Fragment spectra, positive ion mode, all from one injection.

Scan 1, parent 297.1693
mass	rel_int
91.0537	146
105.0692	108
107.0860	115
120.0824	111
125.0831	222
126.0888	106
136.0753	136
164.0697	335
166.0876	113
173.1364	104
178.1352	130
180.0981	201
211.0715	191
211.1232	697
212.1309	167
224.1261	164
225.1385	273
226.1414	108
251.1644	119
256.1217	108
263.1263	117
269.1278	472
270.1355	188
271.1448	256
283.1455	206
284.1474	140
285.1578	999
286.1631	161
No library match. Formula: undetermined. Precursor loses CH2O2 to 251.1644. By mass alone: 107.0860 C8H11+, 105.0692 C8H9+, 91.0537 C7H7+. tR 4.2 min.

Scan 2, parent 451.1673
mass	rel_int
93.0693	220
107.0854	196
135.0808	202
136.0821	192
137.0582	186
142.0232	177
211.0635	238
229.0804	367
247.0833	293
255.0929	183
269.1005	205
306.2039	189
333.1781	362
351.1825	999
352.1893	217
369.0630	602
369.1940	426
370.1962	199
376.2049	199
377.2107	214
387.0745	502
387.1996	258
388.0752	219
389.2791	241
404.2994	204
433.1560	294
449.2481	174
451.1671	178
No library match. Formula: undetermined. Precursor loses H2O to 433.1560. By mass alone: 135.0808 C9H11O+, 107.0854 C8H11+, 93.0693 C7H9+. tR 4.2 min.

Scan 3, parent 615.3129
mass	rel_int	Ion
86.0957	178	C5H12N+
116.0696	290	C5H10NO2+
120.0804	409	C8H10N+
130.0865	155	C6H12NO2+
149.0576	162	C7H10NaO2+
181.0817	172	C5H13N2O5+
190.0859	210	C11H12NO2+
202.0830	557
210.0741	999
211.1456	146
248.1254	146	C12H19NNaO3+
263.1365	373
269.1672	158
283.1653	192
315.1652	220
323.1598	398
325.1509	189
351.1519	181
365.1470	208
366.1549	168	C22H21N3NaO+
425.1852	160
490.2260	301
492.2426	353	C26H35N3NaO5+ (loss of C7H9NO)
494.2427	152
501.3698	175
612.3086	487
613.3068	753
615.3116	385
Tentatively Urobilinogen, CCC1=C(C)C(Cc2[nH]c(Cc3[nH]c(CC4NC(=O)C(C)=C4CC)c(C)c3CCC(=O)O)c(CCC(=O)O)c2C)NC1=O (C33H44N4O6, [M+Na]+). This scan alone may not settle the call. tR 4.2 min.
Candidates for C33H44N4O6 [M+Na]+, with the chance of each: Urobilinogen, CCC1=C(C)C(Cc2[nH]c(Cc3[nH]c(CC4NC(=O)C(C)=C4CC)c(C)c3CCC(=O)O)c(CCC(=O)O)c2C)NC1=O, p=0.51 | CCC1=C(C)C(Cc2[nH]c(Cc3[nH]c(CC4NC(=O)C(CC)=C4C)c(C)c3CCC(=O)O)c(CCC(=O)O)c2C)NC1=O, p=0.03 | none of these, p=0.46

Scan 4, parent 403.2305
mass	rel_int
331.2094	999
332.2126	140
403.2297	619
Likely formula C18H36O8 ([M+Na]+, ion C18H36NaO8+). tR 4.2 min.
Candidates for C18H36O8 [M+Na]+, with the chance of each: CC(O)COC(C)COC(C)COC(C)COC(C)COCCC(=O)O, p=0.30 | CCC(C)COCCOCCOCCOCCOCCOCCC(=O)O, p=0.12 | CC(O)COC(C)COC(C)COC(C)COC(C)COC(C)C(=O)O (in silico), p=0.03 | none of these, p=0.55

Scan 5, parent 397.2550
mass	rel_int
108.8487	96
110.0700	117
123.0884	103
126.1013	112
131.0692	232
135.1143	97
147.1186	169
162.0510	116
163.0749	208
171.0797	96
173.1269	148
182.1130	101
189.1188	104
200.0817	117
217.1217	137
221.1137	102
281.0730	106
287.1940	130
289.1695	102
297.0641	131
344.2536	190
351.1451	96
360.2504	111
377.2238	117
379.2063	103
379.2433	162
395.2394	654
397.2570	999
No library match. Formula: undetermined. Precursor loses H2O to 379.2433. tR 4.2 min.

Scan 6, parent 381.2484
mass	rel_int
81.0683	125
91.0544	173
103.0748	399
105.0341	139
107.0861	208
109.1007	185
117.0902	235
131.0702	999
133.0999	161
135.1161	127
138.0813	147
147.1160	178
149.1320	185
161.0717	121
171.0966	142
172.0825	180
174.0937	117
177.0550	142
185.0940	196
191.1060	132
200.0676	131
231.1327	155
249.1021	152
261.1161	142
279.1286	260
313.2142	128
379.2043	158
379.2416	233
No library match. Formula: undetermined. By mass alone: 149.1320 C11H17+, 147.1160 C11H15+, 135.1161 C10H15+, 109.1007 C8H13+, 107.0861 C8H11+, 91.0544 C7H7+. tR 4.3 min.

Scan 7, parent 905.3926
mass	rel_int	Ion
99.0910	15	C5H11N2+
116.0696	16	C5H10NO2+
132.1092	17
175.0347	19
177.0561	15	C13H7N+•
179.0197	14
180.1049	20
215.1419	18	C15H19O+
217.0866	23	C13H13O3+
299.1319	17
325.0998	19
333.2086	17
343.4123	18
412.2784	14
413.2603	22
413.2863	16
419.1958	16
439.1342	14
481.1458	14
497.0974	15
511.1893	15
549.3873	17
611.2455	19
688.2625	14
799.3680	20
898.9484	16
903.3702	40
905.3926	999	C49H54N8NaO8+ precursor
Best ion formula, uncertain: C49H54N8NaO8+. This scan alone may not settle the call. tR 4.3 min.

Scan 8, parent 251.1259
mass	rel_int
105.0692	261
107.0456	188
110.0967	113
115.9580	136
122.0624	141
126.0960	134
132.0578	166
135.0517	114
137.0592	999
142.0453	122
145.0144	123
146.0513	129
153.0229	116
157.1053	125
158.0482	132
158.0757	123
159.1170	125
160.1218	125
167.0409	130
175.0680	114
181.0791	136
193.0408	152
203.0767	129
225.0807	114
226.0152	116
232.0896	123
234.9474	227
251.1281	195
Best ion formula, uncertain: C12H20NaO4+. This scan alone may not settle the call. Some main peaks are unassigned, so the spectrum may be mixed. tR 4.3 min.

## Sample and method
Organism: Mus musculus
Acquired on: maXis
Sample metadata: time: day of treatment: d4; treatment: GOS in drinking water; material: feces; treatment stage: Treatment; method: C18 reverse phase, positive ESI LC-MS/MS
